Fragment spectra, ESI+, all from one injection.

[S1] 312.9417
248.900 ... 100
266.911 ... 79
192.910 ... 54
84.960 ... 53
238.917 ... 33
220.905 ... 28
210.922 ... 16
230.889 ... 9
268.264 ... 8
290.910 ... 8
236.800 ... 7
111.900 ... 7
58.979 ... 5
Likely inorganic or metal-containing ion. Confidence 0.80. Retention time: 10.1 min.

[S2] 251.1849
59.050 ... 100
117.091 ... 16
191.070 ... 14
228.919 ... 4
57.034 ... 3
[M+H]+ of C12H26O5; a weak lead is Tetrapropylene glycol, CC(O)COC(C)COC(C)COC(C)CO or something close to it. Class: Organooxygen compounds. Confidence 0.51. Retention time: 10.0 min.
Annotated peaks: 59.050 C3H7O+; 117.091 C6H13O2+
Ranked candidates for C12H26O5 [M+H]+: Tetrapropylene glycol, CC(O)COC(C)COC(C)COC(C)CO: 0.32; CC(O)COCC(C)OC(C)COCC(C)O: 0.07; 1-[2-[2-(2-hydroxypropoxy)propoxy]propoxy]propan-2-ol, CC(O)COCC(C)OCC(C)OCC(C)O: 0.06; 3-[3-[3-(3-hydroxypropoxy)propoxy]propoxy]propan-1-ol, OCCCOCCCOCCCOCCCO: 0.04; not listed: 0.51

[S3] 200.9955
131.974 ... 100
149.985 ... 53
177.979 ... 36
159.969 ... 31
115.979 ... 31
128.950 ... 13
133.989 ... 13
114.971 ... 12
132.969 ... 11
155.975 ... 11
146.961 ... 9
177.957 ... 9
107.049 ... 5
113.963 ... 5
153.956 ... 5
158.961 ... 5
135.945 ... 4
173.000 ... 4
Likely inorganic or metal-containing ion. Confidence 0.80. Retention time: 10.2 min.

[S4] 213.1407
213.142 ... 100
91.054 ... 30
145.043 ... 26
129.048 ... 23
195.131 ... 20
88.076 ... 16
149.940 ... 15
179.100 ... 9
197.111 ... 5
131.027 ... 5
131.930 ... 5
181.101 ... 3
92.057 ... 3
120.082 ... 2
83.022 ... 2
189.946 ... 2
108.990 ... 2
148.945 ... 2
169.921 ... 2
Precursor loses H2O to 195.131. Retention time: 10.1 min.

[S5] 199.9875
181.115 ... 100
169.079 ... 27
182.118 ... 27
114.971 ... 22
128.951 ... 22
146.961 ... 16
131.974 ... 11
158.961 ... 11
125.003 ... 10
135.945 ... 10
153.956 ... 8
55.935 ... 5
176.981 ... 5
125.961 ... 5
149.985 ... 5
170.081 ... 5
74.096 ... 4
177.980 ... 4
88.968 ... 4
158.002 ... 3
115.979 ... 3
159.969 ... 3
Reads as iron adduct ion (FeC5H8N2O3+). Confidence 0.94. Retention time: 9.9 min.

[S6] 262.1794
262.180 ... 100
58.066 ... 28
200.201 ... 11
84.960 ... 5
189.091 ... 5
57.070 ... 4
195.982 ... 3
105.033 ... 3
Tentative composition C16H24NO2+. Confidence 0.80. Retention time: 10.1 min.
Annotated peaks: 57.070 C4H9+; 58.066 C3H8N+; 105.033 C7H5O+; 189.091 C12H13O2+ (C4H11N lost); 262.180 C16H24NO2+ precursor

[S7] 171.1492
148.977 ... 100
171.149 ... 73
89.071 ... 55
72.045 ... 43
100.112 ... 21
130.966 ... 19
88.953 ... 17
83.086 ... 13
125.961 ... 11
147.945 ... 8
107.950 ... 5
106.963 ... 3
Tentative composition C9H19N2O+. Retention time: 10.2 min.

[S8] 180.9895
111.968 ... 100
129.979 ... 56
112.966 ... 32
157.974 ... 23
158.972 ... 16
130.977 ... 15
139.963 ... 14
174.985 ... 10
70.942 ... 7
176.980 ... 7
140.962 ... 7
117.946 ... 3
Likely inorganic or metal-containing ion. Confidence 0.80. Retention time: 9.9 min.

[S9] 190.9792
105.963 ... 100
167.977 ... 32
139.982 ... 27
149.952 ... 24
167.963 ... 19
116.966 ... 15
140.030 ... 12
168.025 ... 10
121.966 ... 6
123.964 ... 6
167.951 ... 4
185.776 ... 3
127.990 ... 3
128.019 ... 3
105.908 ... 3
Likely inorganic or metal-containing ion. Confidence 0.80. Retention time: 10.0 min.

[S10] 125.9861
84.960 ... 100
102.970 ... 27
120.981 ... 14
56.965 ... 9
Reads as calcium adduct ion (CaC3H4NO2+). Confidence 0.65. Retention time: 10.1 min.

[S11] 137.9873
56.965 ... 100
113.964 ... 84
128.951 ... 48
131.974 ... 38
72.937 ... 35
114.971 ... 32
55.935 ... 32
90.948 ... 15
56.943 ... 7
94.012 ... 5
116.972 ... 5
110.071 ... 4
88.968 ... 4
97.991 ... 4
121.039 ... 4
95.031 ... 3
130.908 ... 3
Likely inorganic or metal-containing ion. Confidence 0.80. Retention time: 10.1 min.

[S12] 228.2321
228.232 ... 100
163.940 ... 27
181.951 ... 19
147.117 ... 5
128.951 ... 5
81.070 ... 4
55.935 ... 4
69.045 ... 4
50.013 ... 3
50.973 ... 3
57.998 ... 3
Likely inorganic or metal-containing ion. Confidence 0.80. Retention time: 10.0 min.

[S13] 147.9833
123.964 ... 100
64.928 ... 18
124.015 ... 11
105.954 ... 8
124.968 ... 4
Likely inorganic or metal-containing ion. Confidence 0.80. Retention time: 10.2 min.

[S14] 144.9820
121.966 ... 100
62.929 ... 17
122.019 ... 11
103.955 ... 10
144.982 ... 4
Likely inorganic or metal-containing ion. Confidence 0.80. Retention time: 10.1 min.

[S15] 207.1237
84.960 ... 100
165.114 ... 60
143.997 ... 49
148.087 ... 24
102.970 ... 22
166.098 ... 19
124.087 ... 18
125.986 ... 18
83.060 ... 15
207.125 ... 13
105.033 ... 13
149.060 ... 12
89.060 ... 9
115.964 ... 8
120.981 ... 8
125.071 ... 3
Tentative composition C10H15N4O+. The call may need more than this one scan. Much of the strong signal is not assigned to this ion. Retention time: 10.1 min.

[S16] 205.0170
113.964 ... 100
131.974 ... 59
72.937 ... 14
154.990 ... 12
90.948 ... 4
Likely inorganic or metal-containing ion. Confidence 0.80. Retention time: 10.2 min.

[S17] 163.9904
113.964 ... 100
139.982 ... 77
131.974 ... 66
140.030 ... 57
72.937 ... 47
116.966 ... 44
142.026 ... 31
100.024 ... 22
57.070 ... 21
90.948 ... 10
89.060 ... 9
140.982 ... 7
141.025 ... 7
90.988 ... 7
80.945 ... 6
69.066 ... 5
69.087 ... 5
Likely inorganic or metal-containing ion. Confidence 0.80. Retention time: 10.1 min.

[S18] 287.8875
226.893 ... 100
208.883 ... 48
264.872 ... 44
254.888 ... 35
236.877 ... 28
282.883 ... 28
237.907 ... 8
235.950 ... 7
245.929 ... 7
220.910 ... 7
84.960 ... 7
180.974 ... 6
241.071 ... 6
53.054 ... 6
Likely inorganic or metal-containing ion. Confidence 0.80. Retention time: 9.9 min.

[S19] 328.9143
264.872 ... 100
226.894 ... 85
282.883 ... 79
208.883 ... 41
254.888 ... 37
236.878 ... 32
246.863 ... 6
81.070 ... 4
Likely inorganic or metal-containing ion. Confidence 0.80. Retention time: 10.2 min.

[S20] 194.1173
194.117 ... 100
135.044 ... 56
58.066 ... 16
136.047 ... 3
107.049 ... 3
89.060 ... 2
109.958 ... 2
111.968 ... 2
[M]+ of C11H16NO2; a weak lead is (4-carboxyphenyl)methyl-trimethylazanium, C[N+](C)(C)Cc1ccc(C(=O)O)cc1 or something close to it. Confidence 0.52. Retention time: 10.2 min.
Annotated peaks: 58.066 C3H8N+; 107.049 C7H7O+ (C4H9NO lost); 135.044 C8H7O2+ (C3H9N lost); 194.117 C11H16NO2+ precursor
Ranked candidates for C11H16NO2 [M]+: (4-carboxyphenyl)methyl-trimethylazanium, C[N+](C)(C)Cc1ccc(C(=O)O)cc1: 0.44; (3-carboxyphenyl)methyl-trimethylazanium, C[N+](C)(C)Cc1cccc(C(=O)O)c1: 0.06; not listed: 0.50

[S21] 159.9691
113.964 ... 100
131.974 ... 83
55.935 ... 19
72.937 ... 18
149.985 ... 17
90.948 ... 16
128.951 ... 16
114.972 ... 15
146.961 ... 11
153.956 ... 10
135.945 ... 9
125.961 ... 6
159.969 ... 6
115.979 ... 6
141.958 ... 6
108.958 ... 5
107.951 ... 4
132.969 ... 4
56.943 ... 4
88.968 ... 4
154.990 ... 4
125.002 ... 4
Likely inorganic or metal-containing ion. Confidence 0.80. Retention time: 10.1 min.

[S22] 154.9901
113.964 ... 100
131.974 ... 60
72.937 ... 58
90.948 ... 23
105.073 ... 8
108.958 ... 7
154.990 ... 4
Likely inorganic or metal-containing ion. Confidence 0.80. Retention time: 10.3 min.

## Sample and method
Mass spectrometer: Q Exactive
Study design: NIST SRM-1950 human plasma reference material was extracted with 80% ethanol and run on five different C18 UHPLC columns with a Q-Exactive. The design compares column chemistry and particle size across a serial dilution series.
Sample metadata: method: Kinetex 2.6 um C18; run type: blank
Dataset: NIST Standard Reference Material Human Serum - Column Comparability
Tags: GNPS, NIST, Serum, Chromatography
